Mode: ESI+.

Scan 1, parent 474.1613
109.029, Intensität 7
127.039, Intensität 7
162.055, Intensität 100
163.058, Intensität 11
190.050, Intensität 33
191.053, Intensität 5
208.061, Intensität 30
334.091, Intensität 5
Tentative composition C20H28NO12+. (p = 0.66). tR 78 s.
Peak formulas, by exact mass: 109.029: C6H5O2+ | 127.039: C6H7O3+ | 162.055: C9H8NO2+ | 190.050: C10H8NO3+ | 208.061: C10H10NO4+

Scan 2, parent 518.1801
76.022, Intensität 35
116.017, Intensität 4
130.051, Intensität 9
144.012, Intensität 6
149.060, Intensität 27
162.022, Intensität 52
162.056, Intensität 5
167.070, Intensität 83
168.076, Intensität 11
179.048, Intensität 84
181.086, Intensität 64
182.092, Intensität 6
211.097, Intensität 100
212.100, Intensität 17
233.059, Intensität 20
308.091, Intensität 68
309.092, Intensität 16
Likely formula C21H31N3O10S ([M+H]+, ion C21H32N3O10S+). (p = 0.88). tR 79 s.
Peak formulas, by exact mass: 76.022: C2H6NS+ | 116.017: C4H6NOS+ | 144.012: C5H6NO2S+ | 149.060: C9H9O2+ | 162.022: C5H8NO3S+ | 167.070: C9H11O3+ | 181.086: C10H13O3+ | 211.097: C11H15O4+
Candidates for C21H31N3O10S [M+H]+, with the chance of each: COc1cc(C(CCO)SCC(NC(=O)CCC(N)C(=O)O)C(=O)NCC(=O)O)cc(OC)c1O (in silico) 22% | other 78%

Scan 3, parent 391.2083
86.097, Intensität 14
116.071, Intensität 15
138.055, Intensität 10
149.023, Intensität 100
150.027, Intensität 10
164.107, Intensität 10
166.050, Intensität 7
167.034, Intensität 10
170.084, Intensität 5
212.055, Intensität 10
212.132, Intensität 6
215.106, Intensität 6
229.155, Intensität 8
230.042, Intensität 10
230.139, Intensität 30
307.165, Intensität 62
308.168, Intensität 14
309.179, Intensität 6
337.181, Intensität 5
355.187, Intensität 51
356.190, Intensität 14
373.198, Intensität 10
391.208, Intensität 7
Likely formula C17H30N2O8 ([M+H]+, ion C17H31N2O8+). Likely class: Carboxylic acids and derivatives. This scan alone may not settle the call. (p = 0.90). tR 81 s.
Peak formulas, by exact mass: 86.097: C5H12N+ | 116.071: C5H10NO2+ | 138.055: C7H8NO2+ | 149.023: C8H5O3+ | 164.107: C10H14NO+ | 166.050: C8H8NO3+ | 167.034: C8H7O4+ | 212.055: C9H10NO5+ | 215.106: C14H15O2+ | 229.155: C11H21N2O3+ | 230.139: C11H20NO4+ | 307.165: C16H23N2O4+ loss of CH8O4 | 309.179: C16H25N2O4+ loss of CH6O4 | 355.187: C17H27N2O6+ loss of 2 H2O | 373.198: C17H29N2O7+ loss of H2O | 391.208: C17H31N2O8+ precursor
Candidates for C17H30N2O8 [M+H]+, with the chance of each: CC(C)CC(NCC(=O)C(O)C(O)C(O)CO)C(=O)N1CCCC1C(=O)O (in silico) 13% | other 87%

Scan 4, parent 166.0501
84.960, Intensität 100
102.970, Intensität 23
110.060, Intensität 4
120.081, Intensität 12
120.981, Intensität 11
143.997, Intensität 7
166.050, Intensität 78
Probably not a sample metabolite as such: calcium adduct ion, CaC2H12N3O3+. (p = 0.59). tR 81 s.

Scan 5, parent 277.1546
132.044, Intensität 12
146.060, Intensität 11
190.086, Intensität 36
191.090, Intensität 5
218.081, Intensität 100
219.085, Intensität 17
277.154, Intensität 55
Likely formula C15H21N2O3 ([M]+, ion C15H21N2O3+). (p = 0.70). tR 82 s.
Peak formulas, by exact mass: 132.044: C8H6NO+ | 146.060: C9H8NO+ | 190.086: C11H12NO2+ loss of C4H9NO | 218.081: C12H12NO3+ loss of C3H9N | 277.154: C15H21N2O3+ precursor
Candidates for C15H21N2O3 [M]+, with the chance of each: C[N+](C)(C)CCOC(=O)CC1C(=O)Nc2ccccc21 (in silico) 13% | other 87%

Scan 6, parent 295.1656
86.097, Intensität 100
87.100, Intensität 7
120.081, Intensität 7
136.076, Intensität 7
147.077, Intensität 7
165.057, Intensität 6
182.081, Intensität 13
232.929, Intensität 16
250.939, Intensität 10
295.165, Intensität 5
Likely H-Leu-Tyr-OH, CC(C)CC(N)C(=O)NC(Cc1ccc(O)cc1)C(=O)O or a close isomer (C15H22N2O4, [M+H]+). Likely class: Carboxylic acids and derivatives. (p = 0.86). tR 82 s.
Peak formulas, by exact mass: 86.097: C5H12N+ | 120.081: C8H10N+ | 136.076: C8H10NO+ | 147.077: C5H11N2O3+ | 182.081: C9H12NO3+ | 295.165: C15H23N2O4+ precursor
Candidates for C15H22N2O4 [M+H]+, with the chance of each: H-Leu-Tyr-OH, CC(C)CC(N)C(=O)NC(Cc1ccc(O)cc1)C(=O)O 21% | Ile-Tyr, CCC(C)C(N)C(=O)NC(Cc1ccc(O)cc1)C(=O)O 14% | other 65%

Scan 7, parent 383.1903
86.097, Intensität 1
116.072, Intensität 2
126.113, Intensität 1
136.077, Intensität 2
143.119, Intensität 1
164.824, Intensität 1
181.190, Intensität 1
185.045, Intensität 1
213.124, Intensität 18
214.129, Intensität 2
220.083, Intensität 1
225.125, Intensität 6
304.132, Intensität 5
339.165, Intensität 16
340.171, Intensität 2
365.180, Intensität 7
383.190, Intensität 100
Tentative composition C15H28N4NaO6+. This scan alone may not settle the call. (p = 0.72). tR 82 s.
Peak formulas, by exact mass: 86.097: C5H12N+ | 116.072: C5H10NO2+ | 213.124: C10H17N2O3+ | 365.180: C15H26N4NaO5+ loss of H2O | 383.190: C15H28N4NaO6+ precursor

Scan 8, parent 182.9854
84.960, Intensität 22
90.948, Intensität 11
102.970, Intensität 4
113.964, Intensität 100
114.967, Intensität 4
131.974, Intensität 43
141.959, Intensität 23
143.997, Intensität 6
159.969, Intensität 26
Reads as inorganic or metal-containing ion. (p = 0.80). tR 82 s.

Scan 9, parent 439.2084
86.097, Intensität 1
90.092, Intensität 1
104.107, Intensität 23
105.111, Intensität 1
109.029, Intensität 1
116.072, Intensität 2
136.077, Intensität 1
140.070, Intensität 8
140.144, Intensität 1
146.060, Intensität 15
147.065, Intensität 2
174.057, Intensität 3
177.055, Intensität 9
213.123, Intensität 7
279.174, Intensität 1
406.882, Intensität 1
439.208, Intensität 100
Fragments with one fitting formula: 116.072 C5H10NO2+, 109.029 C6H5O2+, 104.107 C5H14NO+. Commonly read as 104.107 (choline), though other structures fit. tR 83 s.

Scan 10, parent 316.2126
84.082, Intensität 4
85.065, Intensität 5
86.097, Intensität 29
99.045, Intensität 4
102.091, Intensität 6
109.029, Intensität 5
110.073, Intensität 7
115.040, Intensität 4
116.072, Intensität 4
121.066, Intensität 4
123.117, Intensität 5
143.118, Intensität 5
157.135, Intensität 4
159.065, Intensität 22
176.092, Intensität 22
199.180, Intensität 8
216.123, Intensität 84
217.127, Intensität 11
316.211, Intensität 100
[M+H]+ of C16H29NO5; best candidate, uncertain: COC(=O)CCC(=O)OCCN1C(C)(C)CC(O)CC1(C)C. (p = 0.61). tR 84 s.
Peak formulas, by exact mass: 84.082: C5H10N+ | 85.065: C5H9O+ | 86.097: C5H12N+ | 99.045: C5H7O2+ | 102.091: C5H12NO+ | 109.029: C6H5O2+ | 123.117: C9H15+ | 159.065: C7H11O4+ | 176.092: C7H14NO4+ | 216.123: C10H18NO4+ | 316.211: C16H30NO5+ precursor
Candidates for C16H29NO5 [M+H]+, with the chance of each: COC(=O)CCC(=O)OCCN1C(C)(C)CC(O)CC1(C)C 61% | C=C(CC(=O)OC)OOCCN1C(C)(C)CC(O)CC1(C)C 6% | COC(=O)CCC(=O)OCCN1C(C)(C)CCC(O)C1(C)C 3% | other 30%

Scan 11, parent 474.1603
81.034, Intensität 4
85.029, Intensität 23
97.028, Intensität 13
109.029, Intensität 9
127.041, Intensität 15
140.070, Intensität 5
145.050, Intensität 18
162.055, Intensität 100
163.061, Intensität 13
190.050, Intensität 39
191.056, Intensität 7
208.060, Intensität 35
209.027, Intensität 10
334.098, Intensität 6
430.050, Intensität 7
Tentative composition C20H28NO12+. (p = 0.66). tR 84 s.
Peak formulas, by exact mass: 81.034: C5H5O+ | 85.029: C4H5O2+ | 97.028: C5H5O2+ | 109.029: C6H5O2+ | 140.070: C7H10NO2+ | 145.050: C6H9O4+ | 162.055: C9H8NO2+ | 190.050: C10H8NO3+ | 208.060: C10H10NO4+ | 334.098: C9H20NO12+

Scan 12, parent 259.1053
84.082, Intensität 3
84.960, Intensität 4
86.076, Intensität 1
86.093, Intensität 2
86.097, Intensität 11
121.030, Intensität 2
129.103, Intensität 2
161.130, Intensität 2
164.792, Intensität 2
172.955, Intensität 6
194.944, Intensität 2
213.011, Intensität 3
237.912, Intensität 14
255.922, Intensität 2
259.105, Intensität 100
Ion formula C12H16N2NaO3+; adduct and structure open. This ion alone may not settle the call. tR 85 s.

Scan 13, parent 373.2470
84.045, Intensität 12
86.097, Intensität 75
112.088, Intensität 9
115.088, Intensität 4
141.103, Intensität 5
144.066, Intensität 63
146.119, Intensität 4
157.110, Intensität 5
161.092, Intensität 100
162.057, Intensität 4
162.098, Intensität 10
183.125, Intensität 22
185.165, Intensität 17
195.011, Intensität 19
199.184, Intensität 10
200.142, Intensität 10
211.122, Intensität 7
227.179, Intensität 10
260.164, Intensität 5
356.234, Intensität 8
Fragments with one fitting formula: 161.092 C6H13N2O3+, 144.066 C6H10NO3+, 86.097 C5H12N+, 84.045 C4H6NO+. Commonly read as 86.097 (leucine or isoleucine immonium), though other structures fit. Candidate ion formulas, none certain: C22H33N2O3+ (score 0.13, explains 77%). tR 85 s.

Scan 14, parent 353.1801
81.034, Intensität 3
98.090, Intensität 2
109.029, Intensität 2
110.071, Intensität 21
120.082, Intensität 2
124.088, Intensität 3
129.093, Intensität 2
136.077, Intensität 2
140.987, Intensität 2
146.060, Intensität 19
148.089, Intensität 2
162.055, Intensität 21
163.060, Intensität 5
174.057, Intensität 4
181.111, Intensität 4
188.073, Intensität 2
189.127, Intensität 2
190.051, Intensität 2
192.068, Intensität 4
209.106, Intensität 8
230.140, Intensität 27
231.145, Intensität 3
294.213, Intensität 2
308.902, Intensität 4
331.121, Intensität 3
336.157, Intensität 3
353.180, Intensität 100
Likely formula C14H26N4O5 ([M+Na]+, ion C14H26N4NaO5+). This ion alone may not settle the call. (p = 0.81). tR 86 s.
Peak formulas, by exact mass: 81.034: C5H5O+ | 109.029: C6H5O2+ | 110.071: C5H8N3+ | 146.060: C9H8NO+ | 162.055: C9H8NO2+ | 181.111: C10H15NO2+• | 190.051: C10H8NO3+ | 192.068: C13H8N2+• | 230.140: C11H20NO4+ | 353.180: C14H26N4NaO5+ precursor

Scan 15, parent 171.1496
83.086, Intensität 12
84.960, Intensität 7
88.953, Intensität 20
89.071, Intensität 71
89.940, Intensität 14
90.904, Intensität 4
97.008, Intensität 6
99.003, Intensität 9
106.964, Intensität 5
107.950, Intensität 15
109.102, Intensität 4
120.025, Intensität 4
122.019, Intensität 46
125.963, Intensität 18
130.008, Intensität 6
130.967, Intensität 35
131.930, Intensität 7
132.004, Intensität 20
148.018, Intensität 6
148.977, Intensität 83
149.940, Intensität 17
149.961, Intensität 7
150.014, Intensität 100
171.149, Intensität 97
Tentative composition C9H19N2O+. This scan alone may not settle the call. Much of the strong signal is not assigned to this ion. tR 86 s.

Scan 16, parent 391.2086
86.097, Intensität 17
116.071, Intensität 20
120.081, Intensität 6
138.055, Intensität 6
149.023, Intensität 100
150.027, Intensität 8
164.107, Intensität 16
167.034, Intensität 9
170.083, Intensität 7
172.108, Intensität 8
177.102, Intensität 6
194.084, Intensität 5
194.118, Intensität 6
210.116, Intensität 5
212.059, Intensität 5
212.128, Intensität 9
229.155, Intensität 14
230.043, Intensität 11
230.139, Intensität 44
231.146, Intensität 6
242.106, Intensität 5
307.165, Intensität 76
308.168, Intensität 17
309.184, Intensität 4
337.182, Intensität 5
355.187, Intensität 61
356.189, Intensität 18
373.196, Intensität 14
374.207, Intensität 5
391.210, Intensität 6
Likely formula C17H30N2O8 ([M+H]+, ion C17H31N2O8+). This scan alone may not settle the call. (p = 0.90). tR 87 s.
Peak formulas, by exact mass: 86.097: C5H12N+ | 116.071: C5H10NO2+ | 120.081: C8H10N+ | 138.055: C7H8NO2+ | 149.023: C8H5O3+ | 164.107: C10H14NO+ | 167.034: C8H7O4+ | 177.102: C10H13N2O+ | 194.118: C11H16NO2+ | 212.128: C11H18NO3+ | 229.155: C11H21N2O3+ | 230.043: C9H10O7+• | 230.139: C11H20NO4+ | 307.165: C16H23N2O4+ loss of CH8O4 | 355.187: C17H27N2O6+ loss of 2 H2O | 373.196: C17H29N2O7+ loss of H2O | 391.210: C17H31N2O8+ precursor
Candidates for C17H30N2O8 [M+H]+, with the chance of each: CC(C)CC(NCC(=O)C(O)C(O)C(O)CO)C(=O)N1CCCC1C(=O)O (in silico) 13% | other 87%

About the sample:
Organism or sample type: Zea mays
Instrument: Q-Exactive
Preparation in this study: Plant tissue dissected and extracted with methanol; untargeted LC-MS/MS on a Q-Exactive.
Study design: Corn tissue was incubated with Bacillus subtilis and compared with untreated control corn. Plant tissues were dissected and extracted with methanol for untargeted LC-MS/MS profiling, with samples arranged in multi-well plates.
Extract: methanol
Treatment: untreated control
Material: corn plant tissue
Project: Corn-Bacillus Interaction V
Tags: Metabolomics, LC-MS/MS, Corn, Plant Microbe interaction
